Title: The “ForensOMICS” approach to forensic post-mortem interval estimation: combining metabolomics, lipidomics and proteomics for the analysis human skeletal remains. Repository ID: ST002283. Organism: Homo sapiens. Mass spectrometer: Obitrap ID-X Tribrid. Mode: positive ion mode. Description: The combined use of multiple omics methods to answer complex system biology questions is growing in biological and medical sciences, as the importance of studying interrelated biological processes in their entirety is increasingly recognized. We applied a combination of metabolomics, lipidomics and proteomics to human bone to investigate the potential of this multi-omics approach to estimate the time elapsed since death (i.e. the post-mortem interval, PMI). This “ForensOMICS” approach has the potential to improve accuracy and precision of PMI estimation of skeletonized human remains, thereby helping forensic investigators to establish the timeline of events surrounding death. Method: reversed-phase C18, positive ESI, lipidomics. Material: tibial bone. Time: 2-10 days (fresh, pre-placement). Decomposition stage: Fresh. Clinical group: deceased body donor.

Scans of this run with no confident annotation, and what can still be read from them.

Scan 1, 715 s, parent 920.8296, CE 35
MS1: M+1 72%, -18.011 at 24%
95.085 = 16 "C7H11+"
97.101 = 6 "C7H13+"
109.101 = 10 "C8H13+"
121.101 = 6
135.117 = 5
245.227 = 4 "C18H29+"
263.238 = 9 "C18H31O+"
337.275 = 5 "C21H37O3+"
339.291 = 8 "C21H39O3+"
341.306 = 9 "C21H41O3+"
477.395 = 8 "C30H53O4+"
479.411 = 7 "C30H55O4+"
493.391 = 10 "C30H53O5+"
495.406 = 8 "C30H55O5+"
575.505 = 5 "C37H67O4+"
601.521 = 37
603.537 = 34 "C39H71O4+"
605.552 = 100 "C39H73O4+"
619.531 = 45 "C39H71O5+"
621.547 = 36 "C39H73O5+"
629.551 = 4
647.562 = 5 "C41H75O5+"
852.715 = 10
Ion formula probably C57H110NO7+.

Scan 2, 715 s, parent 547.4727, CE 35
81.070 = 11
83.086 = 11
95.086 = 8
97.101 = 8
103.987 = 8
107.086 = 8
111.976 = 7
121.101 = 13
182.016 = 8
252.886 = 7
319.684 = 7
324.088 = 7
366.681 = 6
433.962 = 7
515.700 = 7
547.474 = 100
Ion C35H63O4+, likely [M+H-H2O]+ of C35H64O5; structure open.

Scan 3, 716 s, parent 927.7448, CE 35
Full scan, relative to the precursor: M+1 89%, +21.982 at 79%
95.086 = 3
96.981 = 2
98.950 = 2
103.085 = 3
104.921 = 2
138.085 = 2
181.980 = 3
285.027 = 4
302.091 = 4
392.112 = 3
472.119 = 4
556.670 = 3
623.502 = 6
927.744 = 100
The ion is C59H100NaO6+. This scan alone may not settle the call.

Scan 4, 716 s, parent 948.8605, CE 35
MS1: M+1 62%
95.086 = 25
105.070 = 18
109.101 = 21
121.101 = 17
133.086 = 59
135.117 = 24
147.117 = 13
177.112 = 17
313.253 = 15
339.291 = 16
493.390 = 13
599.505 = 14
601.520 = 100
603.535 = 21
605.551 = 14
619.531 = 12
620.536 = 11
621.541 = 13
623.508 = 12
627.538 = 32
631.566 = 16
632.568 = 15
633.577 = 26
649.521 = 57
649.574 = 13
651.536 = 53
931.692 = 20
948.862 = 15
By mass alone: 147.117 C11H15+, 133.086 C6H13O3+, 109.101 C8H13+, 105.070 C8H9+, 95.086 C7H11+.

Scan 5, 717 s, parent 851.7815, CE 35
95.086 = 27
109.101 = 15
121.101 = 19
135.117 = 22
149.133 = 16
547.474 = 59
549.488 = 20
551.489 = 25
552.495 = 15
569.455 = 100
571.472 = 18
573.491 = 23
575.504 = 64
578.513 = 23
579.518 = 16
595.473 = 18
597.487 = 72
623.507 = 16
Ion formula probably C52H103N2O6+. Another ion of the same compound would help confirm this. The spectrum may be mixed.

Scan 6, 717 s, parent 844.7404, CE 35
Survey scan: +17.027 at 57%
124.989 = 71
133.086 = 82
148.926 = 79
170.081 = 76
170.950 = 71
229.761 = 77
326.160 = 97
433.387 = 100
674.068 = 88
Ion formula probably C53H98NO6+. Much of the strong signal is not assigned to this ion.

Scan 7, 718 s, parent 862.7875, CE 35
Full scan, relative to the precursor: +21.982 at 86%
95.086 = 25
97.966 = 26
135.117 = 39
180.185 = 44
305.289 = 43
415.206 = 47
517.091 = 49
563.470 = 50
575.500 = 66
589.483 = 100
Ion formula probably C54H104NO6+. Much of the strong signal is not assigned to this ion.

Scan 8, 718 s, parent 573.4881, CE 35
82.943 = 6
89.060 = 20
95.086 = 14 "C7H11+"
133.086 = 9
433.046 = 7
573.489 = 100 "C37H65O4+ (precursor)"
Ion formula probably C37H65O4+. This scan alone may not settle the call.

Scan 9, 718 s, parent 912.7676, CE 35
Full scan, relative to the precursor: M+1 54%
95.086 = 14 "C7H11+"
105.070 = 5 "C8H9+"
107.049 = 5 "C7H7O+"
109.101 = 9 "C8H13+"
121.101 = 7
135.117 = 6
151.112 = 10 "C10H15O+"
163.112 = 7 "C11H15O+"
177.128 = 16 "C12H17O+"
203.143 = 6 "C14H19O+"
265.253 = 8 "C18H33O+"
273.186 = 30 "C18H25O2+"
275.201 = 67 "C18H27O2+"
277.217 = 5 "C18H29O2+"
301.217 = 22 "C20H29O2+"
329.211 = 5 "C21H29O3+"
331.228 = 13 "C21H31O3+"
339.291 = 11 "C21H39O3+"
577.520 = 17 "C37H69O4+"
601.521 = 9 "C39H69O4+"
603.537 = 45 "C39H71O4+"
605.552 = 17 "C39H73O4+"
611.470 = 17 "C39H63O5+"
613.484 = 100 "C39H65O5+"
615.500 = 11 "C39H67O5+"
639.500 = 10 "C41H67O5+"
877.729 = 11 "C57H97O6+ (H2O + NH3 lost)"
895.740 = 86 "C57H99O7+ (NH3 lost)"
Ion formula probably C57H102NO7+.

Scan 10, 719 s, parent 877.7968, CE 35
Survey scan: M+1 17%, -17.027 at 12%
95.085 = 46 "C7H11+"
97.101 = 24 "C7H13+"
109.101 = 32 "C8H13+"
121.101 = 21
135.117 = 29
573.490 = 80
575.504 = 76 "C37H67O4+"
576.501 = 40 "C36H66NO4+"
577.504 = 34
578.514 = 27 "C36H68NO4+"
579.521 = 22
595.471 = 95
597.487 = 100
601.520 = 71
604.532 = 37 "C38H70NO4+"
605.534 = 38
606.539 = 23
623.502 = 90 "C36H67N2O6+"
Ion formula probably C54H105N2O6+. Another ion of the same compound would help confirm this.

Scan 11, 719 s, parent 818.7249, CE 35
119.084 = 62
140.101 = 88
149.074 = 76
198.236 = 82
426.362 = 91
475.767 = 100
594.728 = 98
Ion formula probably C51H96NO6+. Much of the strong signal is not assigned to this ion.

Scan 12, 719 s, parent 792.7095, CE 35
89.060 = 82
133.086 = 58
221.139 = 36
242.175 = 25 "C13H24NO3+"
277.129 = 33
299.792 = 31
331.192 = 35 "C20H27O4+"
493.390 = 100 "C30H53O5+"
603.540 = 43
Ion formula probably C49H94NO6+.

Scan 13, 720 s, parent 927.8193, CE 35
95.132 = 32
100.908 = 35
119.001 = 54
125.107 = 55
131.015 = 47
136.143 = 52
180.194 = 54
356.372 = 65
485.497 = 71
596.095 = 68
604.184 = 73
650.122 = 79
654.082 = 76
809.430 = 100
Ion formula probably C59H108NO6+. The selected precursor is its M+1 isotope peak.

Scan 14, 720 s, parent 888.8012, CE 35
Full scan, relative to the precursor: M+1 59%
93.070 = 11 "C7H9+"
95.086 = 19 "C7H11+"
109.101 = 15 "C8H13+"
112.071 = 8
112.149 = 10
122.915 = 10
129.011 = 9
133.086 = 18
146.894 = 10
165.127 = 14 "C11H17O+"
211.176 = 17
277.217 = 68 "C18H29O2+"
316.862 = 15
430.514 = 14
444.284 = 16
458.209 = 15
548.480 = 16 "C35H64O4+•"
575.501 = 29
577.521 = 85 "C37H69O4+"
589.483 = 100 "C37H65O5+"
615.500 = 88
668.874 = 14
789.040 = 15
Ion formula probably C56H106NO6+.

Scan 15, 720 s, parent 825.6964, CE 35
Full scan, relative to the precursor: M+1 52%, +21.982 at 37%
95.086 = 1 "C7H11+"
109.101 = 1 "C8H13+"
121.101 = 1
123.117 = 1 "C9H15+"
463.912 = 1
521.458 = 1 "C33H61O4+"
523.473 = 2 "C33H63O4+"
543.441 = 1
545.455 = 1
547.473 = 2 "C35H63O4+"
549.489 = 1 "C35H65O4+"
552.498 = 1
569.455 = 3 "C35H62NaO4+"
571.469 = 1 "C35H64NaO4+"
575.505 = 1 "C37H67O4+"
597.486 = 1 "C37H66NaO4+"
825.696 = 100 "C51H94NaO6+ (precursor)"
Ion C51H94NaO6+, likely [M+Na]+ of C51H94O6; structure open.

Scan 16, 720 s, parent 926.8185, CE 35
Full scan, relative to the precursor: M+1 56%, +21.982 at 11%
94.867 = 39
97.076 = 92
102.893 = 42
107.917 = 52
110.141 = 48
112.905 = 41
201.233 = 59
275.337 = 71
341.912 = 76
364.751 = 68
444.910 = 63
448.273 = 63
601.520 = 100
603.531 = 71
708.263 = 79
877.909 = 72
Ion formula probably C59H108NO6+.

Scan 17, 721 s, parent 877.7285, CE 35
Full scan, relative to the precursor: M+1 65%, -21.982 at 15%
93.070 = 9 "C7H9+"
95.086 = 16 "C7H11+"
116.104 = 9
117.091 = 32 "C6H13O2+"
133.086 = 100
151.001 = 8 "C5H4NaO4+"
151.897 = 10
159.088 = 10
161.982 = 9
175.097 = 16 "C8H15O4+"
177.112 = 39
221.138 = 14
280.743 = 11
321.311 = 12
429.689 = 11
495.218 = 12
576.511 = 18
577.512 = 16
596.474 = 16
597.482 = 17
598.491 = 35
599.496 = 30
603.530 = 13 "C37H72NaO4+"
623.495 = 14
623.670 = 13 "C42H87O2+"
685.811 = 14
837.401 = 14
Ion C55H98NaO6+, likely [M+Na]+ of C55H98O6; structure open. This scan alone may not settle the call.

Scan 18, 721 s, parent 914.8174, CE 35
95.029 = 5
109.102 = 8 "C8H13+"
111.092 = 9
121.101 = 8
157.977 = 8
158.042 = 8
165.128 = 9 "C11H17O+"
172.205 = 9
178.806 = 9
277.217 = 39 "C18H29O2+"
302.322 = 9
550.489 = 14
574.161 = 12
576.509 = 17 "C37H68O4+•"
603.534 = 56 "C39H71O4+"
615.500 = 100 "C39H67O5+"
692.028 = 12
897.750 = 24
913.053 = 13
Ion formula probably C58H108NO6+. The spectrum may be mixed.

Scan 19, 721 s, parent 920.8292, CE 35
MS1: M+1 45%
93.070 = 4 "C7H9+"
95.085 = 14 "C7H11+"
97.101 = 7 "C7H13+"
109.101 = 9 "C8H13+"
121.101 = 6
123.117 = 4 "C9H15+"
133.086 = 7
135.117 = 4
263.237 = 4 "C18H31O+"
265.253 = 6 "C18H33O+"
341.306 = 10 "C21H41O3+"
477.395 = 5 "C30H53O4+"
479.410 = 5 "C30H55O4+"
493.390 = 9 "C30H53O5+"
495.406 = 7 "C30H55O5+"
601.520 = 31
603.536 = 33 "C39H71O4+"
605.551 = 100 "C39H73O4+"
607.569 = 5 "C39H75O4+"
619.531 = 46 "C39H71O5+"
621.547 = 20 "C39H73O5+"
852.715 = 36
Ion formula probably C57H110NO7+.
